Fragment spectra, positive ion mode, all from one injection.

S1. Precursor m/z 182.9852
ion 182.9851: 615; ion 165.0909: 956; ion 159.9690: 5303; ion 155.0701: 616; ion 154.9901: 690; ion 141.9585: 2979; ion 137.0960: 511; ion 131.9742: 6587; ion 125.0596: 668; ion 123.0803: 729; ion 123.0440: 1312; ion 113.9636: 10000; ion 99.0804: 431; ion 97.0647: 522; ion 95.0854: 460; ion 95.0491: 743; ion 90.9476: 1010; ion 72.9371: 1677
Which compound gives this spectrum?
Probably not a sample metabolite as such: iron adduct ion, FeC5H7N2O2+. A better scan would help confirm this. Estimated probability 0.92. Retention 146 s.

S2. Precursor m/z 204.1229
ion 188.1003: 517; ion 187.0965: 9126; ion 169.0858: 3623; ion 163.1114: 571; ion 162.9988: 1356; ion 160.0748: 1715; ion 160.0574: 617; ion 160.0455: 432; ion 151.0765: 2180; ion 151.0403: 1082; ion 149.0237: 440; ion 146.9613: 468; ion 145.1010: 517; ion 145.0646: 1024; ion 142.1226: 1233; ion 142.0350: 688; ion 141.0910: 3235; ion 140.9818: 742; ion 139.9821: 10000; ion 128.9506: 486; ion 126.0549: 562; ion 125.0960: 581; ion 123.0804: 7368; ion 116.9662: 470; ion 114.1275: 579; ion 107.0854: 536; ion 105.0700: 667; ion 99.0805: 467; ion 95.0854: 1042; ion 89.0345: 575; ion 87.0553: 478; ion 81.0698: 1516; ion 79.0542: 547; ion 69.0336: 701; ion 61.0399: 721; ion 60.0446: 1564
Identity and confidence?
C9H18NO4+; most likely C9H14O4 as [M+NH4]+. No structure assigned. Estimated probability 0.96. Retention 143 s.
Peak assignments: m/z 69.0336 C4H5O+ loss of C5H13NO3; m/z 79.0542 C6H7+ loss of C3H11NO4; m/z 81.0698 C6H9+ loss of C3H9NO4; m/z 95.0854 C7H11+ loss of C2H7NO4; m/z 99.0805 C6H11O+ loss of C3H7NO3; m/z 105.0700 C8H9+ loss of CH9NO4; m/z 107.0854 C8H11+ loss of CH7NO4; m/z 123.0804 C8H11O+ loss of CH7NO3; m/z 125.0960 C8H13O+ loss of CH5NO3; m/z 141.0910 C8H13O2+ loss of CH5NO2; m/z 169.0858 C9H13O3+ loss of H2O + NH3; m/z 187.0965 C9H15O4+ loss of NH3

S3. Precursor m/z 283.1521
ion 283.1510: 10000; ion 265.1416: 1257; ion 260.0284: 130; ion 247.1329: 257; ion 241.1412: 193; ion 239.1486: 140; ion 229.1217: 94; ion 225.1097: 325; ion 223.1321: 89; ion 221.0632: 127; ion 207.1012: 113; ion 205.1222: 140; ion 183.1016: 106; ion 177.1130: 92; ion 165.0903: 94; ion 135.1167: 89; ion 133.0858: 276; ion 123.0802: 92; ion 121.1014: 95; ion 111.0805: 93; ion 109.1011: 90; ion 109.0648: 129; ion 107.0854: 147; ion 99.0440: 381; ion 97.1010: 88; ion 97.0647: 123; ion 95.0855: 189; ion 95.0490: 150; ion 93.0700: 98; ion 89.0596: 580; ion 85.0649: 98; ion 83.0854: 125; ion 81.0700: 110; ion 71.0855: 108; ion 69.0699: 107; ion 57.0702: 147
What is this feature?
Ion formula probably C13H24NaO5+. A better scan would help confirm this. Estimated probability 0.55. Retention 146 s.
Peak assignments: m/z 57.0702 C4H9+; m/z 69.0699 C5H9+; m/z 71.0855 C5H11+; m/z 81.0700 C6H9+; m/z 83.0854 C6H11+; m/z 85.0649 C5H9O+ loss of C8H15NaO4; m/z 89.0596 C4H9O2+ loss of C9H15NaO3; m/z 93.0700 C7H9+ loss of C6H15NaO5; m/z 95.0490 C6H7O+ loss of C7H17NaO4; m/z 95.0855 C7H11+ loss of C6H13NaO5; m/z 97.0647 C6H9O+ loss of C7H15NaO4; m/z 97.1010 C7H13+ loss of C6H11NaO5; m/z 99.0440 C5H7O2+ loss of C8H17NaO3; m/z 107.0854 C8H11+ loss of C5H13NaO5; m/z 109.0648 C7H9O+ loss of C6H15NaO4; m/z 109.1011 C8H13+ loss of C5H11NaO5; m/z 111.0805 C7H11O+ loss of C6H13NaO4; m/z 121.1014 C9H13+ loss of C4H11NaO5; m/z 123.0802 C8H11O+ loss of C5H13NaO4; m/z 133.0858 C6H13O3+ loss of C7H11NaO2; m/z 135.1167 C10H15+ loss of C3H9NaO5; m/z 165.0903 C10H13O2+ loss of C3H11NaO3; m/z 177.1130 C8H17O4+ loss of C5H7NaO; m/z 183.1016 C10H15O3+ loss of C3H9NaO2; m/z 205.1222 C13H17O2+ loss of H7NaO3; m/z 223.1321 C13H19O3+ loss of H5NaO2; m/z 225.1097 C10H18NaO4+ loss of C3H6O; m/z 241.1412 C11H22NaO4+ loss of C2H2O; m/z 265.1416 C13H22NaO4+ loss of H2O; m/z 283.1510 precursor

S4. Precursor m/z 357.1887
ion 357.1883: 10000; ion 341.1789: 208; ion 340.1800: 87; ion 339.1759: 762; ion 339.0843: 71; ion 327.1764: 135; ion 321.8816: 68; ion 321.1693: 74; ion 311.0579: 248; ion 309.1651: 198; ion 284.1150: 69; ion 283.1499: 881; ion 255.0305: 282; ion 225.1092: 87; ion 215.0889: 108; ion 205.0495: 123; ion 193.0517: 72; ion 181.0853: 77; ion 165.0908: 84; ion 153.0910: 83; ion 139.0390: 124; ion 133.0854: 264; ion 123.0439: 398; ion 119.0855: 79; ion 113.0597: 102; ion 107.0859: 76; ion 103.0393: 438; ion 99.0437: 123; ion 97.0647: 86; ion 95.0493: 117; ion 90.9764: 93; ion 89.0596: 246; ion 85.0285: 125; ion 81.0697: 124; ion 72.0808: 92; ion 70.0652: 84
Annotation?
Ion formula probably C16H30NaO7+. A better scan would help confirm this. Retention 152 s.

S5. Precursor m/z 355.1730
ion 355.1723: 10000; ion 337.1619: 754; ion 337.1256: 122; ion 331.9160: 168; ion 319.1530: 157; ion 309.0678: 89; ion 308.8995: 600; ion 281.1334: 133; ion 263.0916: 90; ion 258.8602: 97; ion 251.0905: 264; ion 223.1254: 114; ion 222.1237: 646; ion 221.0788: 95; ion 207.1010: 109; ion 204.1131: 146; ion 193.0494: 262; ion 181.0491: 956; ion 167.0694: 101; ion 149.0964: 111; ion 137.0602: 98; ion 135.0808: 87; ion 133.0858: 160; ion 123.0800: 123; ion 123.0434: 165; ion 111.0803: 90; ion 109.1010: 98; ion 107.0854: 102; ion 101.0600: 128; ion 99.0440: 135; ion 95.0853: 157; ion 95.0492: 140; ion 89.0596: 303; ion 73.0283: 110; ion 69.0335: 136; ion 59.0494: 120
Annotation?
C16H28NaO7+; most likely C16H28O7 as [M+Na]+. No structure assigned. A better scan would help confirm this. Estimated probability 0.72. Retention 154 s.
Peak assignments: m/z 59.0494 C3H7O+; m/z 69.0335 C4H5O+; m/z 73.0283 C3H5O2+; m/z 89.0596 C4H9O2+; m/z 95.0492 C6H7O+; m/z 95.0853 C7H11+; m/z 99.0440 C5H7O2+; m/z 101.0600 C5H9O2+; m/z 107.0854 C8H11+; m/z 109.1010 C8H13+; m/z 111.0803 C7H11O+; m/z 123.0434 C7H7O2+; m/z 123.0800 C8H11O+; m/z 133.0858 C6H13O3+; m/z 135.0808 C9H11O+; m/z 137.0602 C8H9O2+; m/z 149.0964 C10H13O+; m/z 167.0694 C9H11O3+ loss of C7H17NaO4; m/z 181.0491 C9H9O4+ loss of C7H19NaO3; m/z 193.0494 C10H9O4+ loss of C6H19NaO3; m/z 221.0788 C10H14NaO4+ loss of C6H14O3; m/z 337.1619 C16H26NaO6+ loss of H2O; m/z 355.1723 precursor

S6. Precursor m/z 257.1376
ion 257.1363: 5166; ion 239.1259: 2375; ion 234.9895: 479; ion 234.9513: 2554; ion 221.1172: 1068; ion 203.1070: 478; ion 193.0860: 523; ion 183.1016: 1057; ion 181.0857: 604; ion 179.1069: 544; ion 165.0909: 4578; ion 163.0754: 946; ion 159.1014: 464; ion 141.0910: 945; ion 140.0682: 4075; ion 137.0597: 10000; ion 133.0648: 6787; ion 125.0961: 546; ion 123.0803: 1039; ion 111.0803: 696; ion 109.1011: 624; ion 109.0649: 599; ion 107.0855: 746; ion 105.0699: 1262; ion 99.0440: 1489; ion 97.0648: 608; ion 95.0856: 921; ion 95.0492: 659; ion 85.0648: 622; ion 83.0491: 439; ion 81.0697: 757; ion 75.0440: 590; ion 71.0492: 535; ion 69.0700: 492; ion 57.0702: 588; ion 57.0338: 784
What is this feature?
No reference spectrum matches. Candidate ion formulas, none certain: C13H21O5+, score 0.85. If right, neutral C13H20O5, [M+H]+. If C13H21O5+: fragments: 221.1172 C13H17O3+, 203.1070 C13H15O2+, 193.0860 C11H13O3+, 183.1016 C10H15O3+, 181.0857 C10H13O3+, 179.1069 C11H15O2+, 165.0909 C10H13O2+, 163.0754 C10H11O2+, 159.1014 C8H15O3+, 141.0910 C8H13O2+, 137.0597 C8H9O2+, 133.0648 C9H9O+, 125.0961 C8H13O+, 123.0803 C8H11O+, 111.0803 C7H11O+, 109.1011 C8H13+, 109.0649 C7H9O+, 107.0855 C8H11+, 105.0699 C8H9+, 99.0440 C5H7O2+, 97.0648 C6H9O+, 95.0856 C7H11+, 95.0492 C6H7O+, 85.0648 C5H9O+, 83.0491 C5H7O+, 81.0697 C6H9+, 75.0440 C3H7O2+, 71.0492 C4H7O+, 69.0700 C5H9+, 57.0702 C4H9+, 57.0338 C3H5O+. Precursor loses H2O to 239.1259, 2 H2O to 221.1172. Retention 141 s.

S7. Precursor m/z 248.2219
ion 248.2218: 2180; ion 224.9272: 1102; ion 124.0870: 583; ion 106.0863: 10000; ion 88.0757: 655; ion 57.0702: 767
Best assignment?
C13H30NO3+; most likely C13H29NO3 as [M+H]+. No structure assigned. Estimated probability 0.81. Retention 141 s.
Peak assignments: m/z 57.0702 C4H9+ loss of C9H21NO3; m/z 88.0757 C4H10NO+ loss of C9H20O2; m/z 106.0863 C4H12NO2+ loss of C9H18O; m/z 248.2218 precursor

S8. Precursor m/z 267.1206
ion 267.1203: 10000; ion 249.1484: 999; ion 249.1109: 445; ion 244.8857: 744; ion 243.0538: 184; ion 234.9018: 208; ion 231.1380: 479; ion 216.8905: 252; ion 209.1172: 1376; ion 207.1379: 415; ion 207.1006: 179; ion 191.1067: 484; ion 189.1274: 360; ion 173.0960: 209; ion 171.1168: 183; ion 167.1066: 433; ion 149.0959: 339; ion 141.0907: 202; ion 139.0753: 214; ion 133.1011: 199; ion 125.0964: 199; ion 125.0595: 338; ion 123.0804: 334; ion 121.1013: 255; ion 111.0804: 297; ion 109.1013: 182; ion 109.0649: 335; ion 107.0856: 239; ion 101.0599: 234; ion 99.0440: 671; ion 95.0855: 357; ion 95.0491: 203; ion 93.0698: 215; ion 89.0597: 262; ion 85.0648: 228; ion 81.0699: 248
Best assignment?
C12H20NaO5+; most likely C12H20O5 as [M+Na]+. No structure assigned. Estimated probability 0.85. Retention 148 s.
Peak assignments: m/z 81.0699 C6H9+ loss of C6H11NaO5; m/z 85.0648 C5H9O+ loss of C7H11NaO4; m/z 89.0597 C4H9O2+ loss of C8H11NaO3; m/z 93.0698 C7H9+ loss of C5H11NaO5; m/z 95.0491 C6H7O+ loss of C6H13NaO4; m/z 95.0855 C7H11+ loss of C5H9NaO5; m/z 99.0440 C5H7O2+ loss of C7H13NaO3; m/z 101.0599 C5H9O2+ loss of C7H11NaO3; m/z 107.0856 C8H11+ loss of C4H9NaO5; m/z 109.0649 C7H9O+ loss of C5H11NaO4; m/z 109.1013 C8H13+ loss of C4H7NaO5; m/z 111.0804 C7H11O+ loss of C5H9NaO4; m/z 121.1013 C9H13+ loss of C3H7NaO5; m/z 123.0804 C8H11O+ loss of C4H9NaO4; m/z 125.0595 C7H9O2+ loss of C5H11NaO3; m/z 125.0964 C8H13O+ loss of C4H7NaO4; m/z 133.1011 C10H13+ loss of C2H7NaO5; m/z 139.0753 C8H11O2+ loss of C4H9NaO3; m/z 141.0907 C8H13O2+ loss of C4H7NaO3; m/z 149.0959 C10H13O+ loss of C2H7NaO4; m/z 167.1066 C10H15O2+ loss of C2H5NaO3; m/z 173.0960 C12H13O+ loss of H7NaO4; m/z 191.1067 C12H15O2+ loss of H5NaO3; m/z 207.1006 C12H15O3+ loss of H5NaO2; m/z 209.1172 C12H17O3+ loss of H3NaO2; m/z 267.1203 precursor

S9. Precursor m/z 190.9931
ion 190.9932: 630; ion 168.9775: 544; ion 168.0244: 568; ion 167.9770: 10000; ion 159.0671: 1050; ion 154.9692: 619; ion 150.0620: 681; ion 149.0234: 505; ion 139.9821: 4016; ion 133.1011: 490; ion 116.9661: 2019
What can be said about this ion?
Likely inorganic or metal-containing ion. Estimated probability 0.80. Retention 154 s.

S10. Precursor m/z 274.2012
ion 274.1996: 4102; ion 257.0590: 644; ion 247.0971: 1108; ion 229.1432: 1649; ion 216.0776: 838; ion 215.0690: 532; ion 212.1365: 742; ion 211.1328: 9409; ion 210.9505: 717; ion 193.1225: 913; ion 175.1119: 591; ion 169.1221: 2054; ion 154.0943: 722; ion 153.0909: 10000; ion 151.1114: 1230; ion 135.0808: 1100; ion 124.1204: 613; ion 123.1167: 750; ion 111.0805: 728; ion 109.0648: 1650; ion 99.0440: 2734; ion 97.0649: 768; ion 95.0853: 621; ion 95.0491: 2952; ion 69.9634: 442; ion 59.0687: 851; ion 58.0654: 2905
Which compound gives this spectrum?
Ion formula probably C14H28NO4+. Estimated probability 0.81. Retention 140 s.
Peak assignments: m/z 95.0491 C6H7O+ loss of C8H21NO3; m/z 95.0853 C7H11+ loss of C7H17NO4; m/z 97.0649 C6H9O+ loss of C8H19NO3; m/z 99.0440 C5H7O2+ loss of C9H21NO2; m/z 109.0648 C7H9O+ loss of C7H19NO3; m/z 111.0805 C7H11O+ loss of C7H17NO3; m/z 123.1167 C9H15+ loss of C5H13NO4; m/z 135.0808 C9H11O+ loss of C5H17NO3; m/z 169.1221 C10H17O2+ loss of C4H11NO2; m/z 175.1119 C12H15O+ loss of C2H13NO3; m/z 193.1225 C12H17O2+ loss of C2H11NO2; m/z 211.1328 C12H19O3+ loss of C2H9NO; m/z 229.1432 C12H21O4+ loss of C2H7N; m/z 274.1996 precursor

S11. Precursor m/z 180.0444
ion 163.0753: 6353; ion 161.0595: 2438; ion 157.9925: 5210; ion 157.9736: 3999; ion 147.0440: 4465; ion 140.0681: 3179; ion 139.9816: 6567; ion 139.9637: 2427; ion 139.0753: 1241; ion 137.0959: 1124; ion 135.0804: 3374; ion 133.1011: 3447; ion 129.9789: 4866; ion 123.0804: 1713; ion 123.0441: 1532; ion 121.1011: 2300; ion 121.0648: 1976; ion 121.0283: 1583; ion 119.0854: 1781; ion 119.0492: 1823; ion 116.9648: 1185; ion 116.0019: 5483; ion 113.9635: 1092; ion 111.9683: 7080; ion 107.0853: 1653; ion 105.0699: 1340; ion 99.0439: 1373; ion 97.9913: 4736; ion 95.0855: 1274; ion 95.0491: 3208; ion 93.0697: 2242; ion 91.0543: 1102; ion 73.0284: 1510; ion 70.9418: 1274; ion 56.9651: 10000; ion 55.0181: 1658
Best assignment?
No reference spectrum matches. Formula: undetermined. By mass alone: 105.0699 C8H9+, 73.0284 C3H5O2+, 55.0181 C3H3O+. Retention 149 s.

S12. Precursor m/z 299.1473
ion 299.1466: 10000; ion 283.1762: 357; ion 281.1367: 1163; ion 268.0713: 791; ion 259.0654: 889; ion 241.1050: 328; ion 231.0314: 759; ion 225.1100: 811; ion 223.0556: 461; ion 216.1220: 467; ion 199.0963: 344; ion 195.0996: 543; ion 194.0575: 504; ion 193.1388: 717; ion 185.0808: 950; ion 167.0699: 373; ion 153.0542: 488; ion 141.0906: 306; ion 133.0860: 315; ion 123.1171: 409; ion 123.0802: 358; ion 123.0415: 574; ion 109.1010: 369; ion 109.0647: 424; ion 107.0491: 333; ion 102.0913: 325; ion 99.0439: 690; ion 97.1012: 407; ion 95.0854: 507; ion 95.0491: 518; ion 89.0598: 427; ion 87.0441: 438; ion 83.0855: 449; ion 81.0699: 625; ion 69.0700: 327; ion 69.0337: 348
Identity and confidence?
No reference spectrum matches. Formula: undetermined. Precursor loses H2O to 281.1367. By mass alone: 153.0542 C8H9O3+, 141.0906 C8H13O2+, 133.0860 C6H13O3+, 123.1171 C9H15+, 123.0802 C8H11O+, 109.1010 C8H13+, 109.0647 C7H9O+, 107.0491 C7H7O+, 102.0913 C5H12NO+, 99.0439 C5H7O2+, 97.1012 C7H13+, 95.0854 C7H11+, 95.0491 C6H7O+, 89.0598 C4H9O2+, 87.0441 C4H7O2+, 83.0855 C6H11+, 81.0699 C6H9+, 69.0700 C5H9+, 69.0337 C4H5O+. Often a marker: 133.0860 (polyethylene glycol unit), 89.0598 (polyethylene glycol unit); isomers are possible. Retention 147 s.

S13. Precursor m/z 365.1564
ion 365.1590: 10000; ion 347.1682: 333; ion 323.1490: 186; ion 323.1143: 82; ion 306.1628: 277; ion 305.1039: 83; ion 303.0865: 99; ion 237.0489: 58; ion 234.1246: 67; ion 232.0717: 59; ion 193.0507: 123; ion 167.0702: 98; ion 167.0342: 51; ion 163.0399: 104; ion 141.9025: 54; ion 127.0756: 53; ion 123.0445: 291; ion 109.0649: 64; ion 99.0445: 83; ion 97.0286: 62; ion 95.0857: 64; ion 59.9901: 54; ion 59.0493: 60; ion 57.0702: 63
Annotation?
Ion formula probably C17H26NaO7+. A better scan would help confirm this. Estimated probability 0.73. Retention 147 s.
Peak assignments: m/z 57.0702 C4H9+; m/z 59.0493 C3H7O+; m/z 95.0857 C7H11+; m/z 97.0286 C5H5O2+; m/z 99.0445 C5H7O2+; m/z 109.0649 C7H9O+; m/z 123.0445 C7H7O2+; m/z 127.0756 C7H11O2+; m/z 163.0399 C9H7O3+; m/z 167.0342 C8H7O4+ loss of C9H19NaO3; m/z 167.0702 C9H11O3+ loss of C8H15NaO4; m/z 234.1246 C14H18O3+•; m/z 323.1490 C17H23O6+ loss of H3NaO; m/z 365.1590 precursor

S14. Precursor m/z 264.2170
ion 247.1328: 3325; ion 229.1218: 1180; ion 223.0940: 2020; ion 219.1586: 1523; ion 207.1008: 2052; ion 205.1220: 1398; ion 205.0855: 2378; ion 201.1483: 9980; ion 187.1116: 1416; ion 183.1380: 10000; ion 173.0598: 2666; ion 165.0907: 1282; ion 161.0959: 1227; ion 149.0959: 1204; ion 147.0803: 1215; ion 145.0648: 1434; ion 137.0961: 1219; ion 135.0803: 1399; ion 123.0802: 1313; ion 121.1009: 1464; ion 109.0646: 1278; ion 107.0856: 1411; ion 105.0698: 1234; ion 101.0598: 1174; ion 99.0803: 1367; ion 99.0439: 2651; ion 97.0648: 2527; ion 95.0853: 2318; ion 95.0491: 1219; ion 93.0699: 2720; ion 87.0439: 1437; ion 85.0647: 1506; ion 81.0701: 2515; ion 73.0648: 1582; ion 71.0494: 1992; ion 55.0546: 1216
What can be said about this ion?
C13H30NO4+; most likely C13H26O4 as [M+NH4]+. No structure assigned. Estimated probability 0.75. Retention 142 s.
Peak assignments: m/z 55.0546 C4H7+; m/z 71.0494 C4H7O+ loss of C9H23NO3; m/z 73.0648 C4H9O+ loss of C9H21NO3; m/z 81.0701 C6H9+ loss of C7H21NO4; m/z 85.0647 C5H9O+ loss of C8H21NO3; m/z 87.0439 C4H7O2+ loss of C9H23NO2; m/z 93.0699 C7H9+ loss of C6H21NO4; m/z 95.0491 C6H7O+ loss of C7H23NO3; m/z 95.0853 C7H11+ loss of C6H19NO4; m/z 97.0648 C6H9O+ loss of C7H21NO3; m/z 99.0439 C5H7O2+ loss of C8H23NO2; m/z 99.0803 C6H11O+ loss of C7H19NO3; m/z 101.0598 C5H9O2+ loss of C8H21NO2; m/z 105.0698 C8H9+ loss of C5H21NO4; m/z 107.0856 C8H11+ loss of C5H19NO4; m/z 109.0646 C7H9O+ loss of C6H21NO3; m/z 121.1009 C9H13+ loss of C4H17NO4; m/z 123.0802 C8H11O+ loss of C5H19NO3; m/z 135.0803 C9H11O+ loss of C4H19NO3; m/z 137.0961 C9H13O+ loss of C4H17NO3; m/z 183.1380 C11H19O2+ loss of C2H11NO2; m/z 201.1483 C11H21O3+ loss of C2H9NO; m/z 219.1586 C11H23O4+ loss of C2H7N

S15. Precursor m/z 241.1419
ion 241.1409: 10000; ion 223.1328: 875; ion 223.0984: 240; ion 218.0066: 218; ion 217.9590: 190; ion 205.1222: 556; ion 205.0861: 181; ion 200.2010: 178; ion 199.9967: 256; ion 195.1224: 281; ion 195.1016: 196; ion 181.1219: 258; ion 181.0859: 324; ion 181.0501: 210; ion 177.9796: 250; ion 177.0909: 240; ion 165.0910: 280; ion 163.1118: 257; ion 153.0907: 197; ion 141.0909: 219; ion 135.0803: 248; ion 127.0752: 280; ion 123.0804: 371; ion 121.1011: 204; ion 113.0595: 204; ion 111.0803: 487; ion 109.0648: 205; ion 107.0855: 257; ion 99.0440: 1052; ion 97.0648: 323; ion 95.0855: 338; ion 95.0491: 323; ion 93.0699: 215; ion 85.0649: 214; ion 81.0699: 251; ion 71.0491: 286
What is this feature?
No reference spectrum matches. Formula: undetermined. Precursor loses C2H4O2 to 181.1219. By mass alone: 165.0910 C10H13O2+, 163.1118 C11H15O+, 141.0909 C8H13O2+, 135.0803 C9H11O+, 127.0752 C7H11O2+, 123.0804 C8H11O+, 121.1011 C9H13+, 113.0595 C6H9O2+, 111.0803 C7H11O+, 109.0648 C7H9O+, 107.0855 C8H11+, 99.0440 C5H7O2+, 97.0648 C6H9O+, 95.0855 C7H11+, 95.0491 C6H7O+, 93.0699 C7H9+, 85.0649 C5H9O+, 81.0699 C6H9+, 71.0491 C4H7O+. Retention 151 s.

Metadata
Source given for the study: built environment
MS platform: Q Exactive
Sample metadata: surface location: elevator_DoorClose; setting: office building; material: plastic surface swab; extract: 50% ethanol; method: C18 positive ESI Q Exactive Plus
Study: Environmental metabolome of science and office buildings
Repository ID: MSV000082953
